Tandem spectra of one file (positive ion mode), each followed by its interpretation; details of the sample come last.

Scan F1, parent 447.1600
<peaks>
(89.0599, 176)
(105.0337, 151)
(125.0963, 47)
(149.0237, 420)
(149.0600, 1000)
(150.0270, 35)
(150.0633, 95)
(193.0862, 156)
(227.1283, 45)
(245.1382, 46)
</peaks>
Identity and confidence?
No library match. Candidate ion formulas, none certain: C18H27N2O11+, score 0.19. Fragments with one fitting formula: 89.0599 C4H9O2+. Commonly read as 89.0599 (polyethylene glycol unit), though other structures fit. tR 3.3 min.

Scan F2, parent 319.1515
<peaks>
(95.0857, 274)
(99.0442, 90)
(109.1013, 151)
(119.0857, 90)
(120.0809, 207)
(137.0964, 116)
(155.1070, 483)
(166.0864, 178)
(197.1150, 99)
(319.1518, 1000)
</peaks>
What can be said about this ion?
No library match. No confident formula. Fragments with one fitting formula: 120.0809 C8H10N+, 119.0857 C9H11+, 109.1013 C8H13+, 95.0857 C7H11+. Commonly read as 120.0809 (phenylalanine immonium), though other structures fit. tR 3.3 min.

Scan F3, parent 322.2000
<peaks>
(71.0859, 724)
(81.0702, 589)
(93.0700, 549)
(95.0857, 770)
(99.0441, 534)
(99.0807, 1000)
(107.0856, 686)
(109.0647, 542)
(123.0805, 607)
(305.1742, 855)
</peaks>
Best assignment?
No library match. Candidate ion formulas, none certain: C18H28NO4+, score 0.76. The first would be C18H24O4 as [M+NH4]+. If C18H28NO4+: fragment formulas: 305.1742 C18H25O4+, 123.0805 C8H11O+, 109.0647 C7H9O+, 107.0856 C8H11+, 99.0807 C6H11O+, 99.0441 C5H7O2+, 95.0857 C7H11+, 93.0700 C7H9+, 81.0702 C6H9+, 71.0859 C5H11+. Precursor loses NH3 to 305.1742. tR 3.3 min.

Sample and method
Sample origin: Homo sapiens
MS platform: Q Exactive
Method: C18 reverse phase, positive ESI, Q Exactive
Extract: ethanol-water (9:1)
Time: day 4
Material: feces
Tags: SEED, untargeted metabolomics, fecal
